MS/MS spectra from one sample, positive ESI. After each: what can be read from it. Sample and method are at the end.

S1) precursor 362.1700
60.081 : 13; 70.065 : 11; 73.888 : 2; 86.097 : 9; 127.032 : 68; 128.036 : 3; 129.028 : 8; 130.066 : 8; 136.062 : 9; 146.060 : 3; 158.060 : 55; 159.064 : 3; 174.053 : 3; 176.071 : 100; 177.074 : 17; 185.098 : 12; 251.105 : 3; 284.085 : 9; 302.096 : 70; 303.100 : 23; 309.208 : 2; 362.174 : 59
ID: Small ions: 136.062 C5H6N5+, 130.066 C9H8N+, 86.097 C5H12N+, 70.065 C4H8N+, 60.081 C3H10N+. No formula scored well. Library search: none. Observed at 0.5 min.

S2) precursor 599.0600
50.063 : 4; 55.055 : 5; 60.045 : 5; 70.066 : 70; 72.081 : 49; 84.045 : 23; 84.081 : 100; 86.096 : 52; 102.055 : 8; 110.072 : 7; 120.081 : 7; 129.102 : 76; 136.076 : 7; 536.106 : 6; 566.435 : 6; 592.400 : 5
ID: Small ions: 136.076 C8H10NO+, 129.102 C6H13N2O+, 120.081 C8H10N+, 110.072 C5H8N3+, 102.055 C4H8NO2+, 86.096 C5H12N+, 84.081 C5H10N+, 84.045 C4H6NO+, 72.081 C4H10N+, 70.066 C4H8N+, 60.045 C2H6NO+, 55.055 C4H7+. No formula scored well. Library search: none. Observed at 3.9 min.

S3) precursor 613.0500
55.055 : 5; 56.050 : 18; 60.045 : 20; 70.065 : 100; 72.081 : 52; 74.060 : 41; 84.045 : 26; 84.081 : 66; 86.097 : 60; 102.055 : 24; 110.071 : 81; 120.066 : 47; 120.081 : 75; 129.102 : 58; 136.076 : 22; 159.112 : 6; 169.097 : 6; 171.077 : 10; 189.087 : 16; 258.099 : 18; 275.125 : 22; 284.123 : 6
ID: Small ions: 171.077 C7H11N2O3+, 136.076 C8H10NO+, 129.102 C6H13N2O+, 120.081 C8H10N+, 120.066 C4H10NO3+, 110.071 C5H8N3+, 102.055 C4H8NO2+, 86.097 C5H12N+, 84.081 C5H10N+, 84.045 C4H6NO+, 74.060 C3H8NO+, 72.081 C4H10N+, 70.065 C4H8N+, 60.045 C2H6NO+, 56.050 C3H6N+, 55.055 C4H7+. No formula scored well. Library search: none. Observed at 4.1 min.

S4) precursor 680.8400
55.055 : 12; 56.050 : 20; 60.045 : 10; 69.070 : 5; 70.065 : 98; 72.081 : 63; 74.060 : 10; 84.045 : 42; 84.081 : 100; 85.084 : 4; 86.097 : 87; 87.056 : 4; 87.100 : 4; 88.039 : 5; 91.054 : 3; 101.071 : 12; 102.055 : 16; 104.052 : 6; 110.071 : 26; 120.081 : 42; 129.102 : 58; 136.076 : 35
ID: Small ions: 136.076 C8H10NO+, 129.102 C6H13N2O+, 120.081 C8H10N+, 110.071 C5H8N3+, 102.055 C4H8NO2+, 101.071 C4H9N2O+, 86.097 C5H12N+, 84.081 C5H10N+, 84.045 C4H6NO+, 74.060 C3H8NO+, 72.081 C4H10N+, 70.065 C4H8N+, 69.070 C5H9+, 60.045 C2H6NO+, 56.050 C3H6N+, 55.055 C4H7+. No formula scored well. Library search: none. Observed at 4.3 min.

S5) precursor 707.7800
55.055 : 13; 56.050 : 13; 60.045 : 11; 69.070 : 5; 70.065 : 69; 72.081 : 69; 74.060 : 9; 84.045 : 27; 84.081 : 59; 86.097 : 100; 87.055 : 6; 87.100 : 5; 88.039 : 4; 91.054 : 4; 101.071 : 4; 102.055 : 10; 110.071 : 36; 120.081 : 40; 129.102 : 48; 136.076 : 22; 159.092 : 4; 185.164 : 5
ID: Small ions: 136.076 C8H10NO+, 129.102 C6H13N2O+, 120.081 C8H10N+, 110.071 C5H8N3+, 102.055 C4H8NO2+, 87.055 C3H7N2O+, 86.097 C5H12N+, 84.081 C5H10N+, 84.045 C4H6NO+, 74.060 C3H8NO+, 72.081 C4H10N+, 70.065 C4H8N+, 60.045 C2H6NO+, 56.050 C3H6N+, 55.055 C4H7+. No formula scored well. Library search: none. Observed at 4.5 min.

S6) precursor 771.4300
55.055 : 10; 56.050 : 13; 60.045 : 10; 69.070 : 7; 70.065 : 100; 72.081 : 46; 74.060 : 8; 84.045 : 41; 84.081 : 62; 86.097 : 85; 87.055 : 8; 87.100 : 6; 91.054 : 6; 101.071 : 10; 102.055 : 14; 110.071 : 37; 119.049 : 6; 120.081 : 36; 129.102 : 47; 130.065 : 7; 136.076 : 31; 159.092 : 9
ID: Small ions: 159.092 C10H11N2+, 136.076 C8H10NO+, 130.065 C9H8N+, 129.102 C6H13N2O+, 120.081 C8H10N+, 110.071 C5H8N3+, 102.055 C4H8NO2+, 101.071 C4H9N2O+, 91.054 C7H7+, 87.055 C3H7N2O+, 86.097 C5H12N+, 84.081 C5H10N+, 84.045 C4H6NO+, 74.060 C3H8NO+, 72.081 C4H10N+, 70.065 C4H8N+, 69.070 C5H9+, 60.045 C2H6NO+, 56.050 C3H6N+, 55.055 C4H7+. No formula scored well. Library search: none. Observed at 4.5 min.

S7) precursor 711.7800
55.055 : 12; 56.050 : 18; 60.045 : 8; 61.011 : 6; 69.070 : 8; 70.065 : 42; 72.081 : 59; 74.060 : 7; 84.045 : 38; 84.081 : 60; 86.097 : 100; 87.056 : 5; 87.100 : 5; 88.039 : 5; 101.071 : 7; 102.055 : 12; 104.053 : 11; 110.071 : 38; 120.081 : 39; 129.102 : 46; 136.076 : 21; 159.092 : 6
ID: Small ions: 159.092 C10H11N2+, 136.076 C8H10NO+, 129.102 C6H13N2O+, 120.081 C8H10N+, 110.071 C5H8N3+, 102.055 C4H8NO2+, 101.071 C4H9N2O+, 87.056 C3H7N2O+, 86.097 C5H12N+, 84.081 C5H10N+, 84.045 C4H6NO+, 74.060 C3H8NO+, 72.081 C4H10N+, 70.065 C4H8N+, 69.070 C5H9+, 60.045 C2H6NO+, 56.050 C3H6N+, 55.055 C4H7+. No formula scored well. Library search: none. Observed at 4.7 min.

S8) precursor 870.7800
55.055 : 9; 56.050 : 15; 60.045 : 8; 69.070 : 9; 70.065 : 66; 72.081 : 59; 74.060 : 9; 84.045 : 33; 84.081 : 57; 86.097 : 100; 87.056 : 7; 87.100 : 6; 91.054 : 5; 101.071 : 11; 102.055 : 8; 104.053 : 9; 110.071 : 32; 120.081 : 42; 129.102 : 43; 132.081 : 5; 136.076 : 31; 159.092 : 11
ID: Small ions: 159.092 C10H11N2+, 136.076 C8H10NO+, 132.081 C9H10N+, 129.102 C6H13N2O+, 120.081 C8H10N+, 110.071 C5H8N3+, 102.055 C4H8NO2+, 101.071 C4H9N2O+, 91.054 C7H7+, 87.056 C3H7N2O+, 86.097 C5H12N+, 84.081 C5H10N+, 84.045 C4H6NO+, 74.060 C3H8NO+, 72.081 C4H10N+, 70.065 C4H8N+, 69.070 C5H9+, 60.045 C2H6NO+, 56.050 C3H6N+, 55.055 C4H7+. No formula scored well. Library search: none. Observed at 4.8 min.

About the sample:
Species: Mus musculus
Instrument: Q Exactive
Run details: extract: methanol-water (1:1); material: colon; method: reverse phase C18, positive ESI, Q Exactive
Project: ABX 3D Mouse Plates 1-16
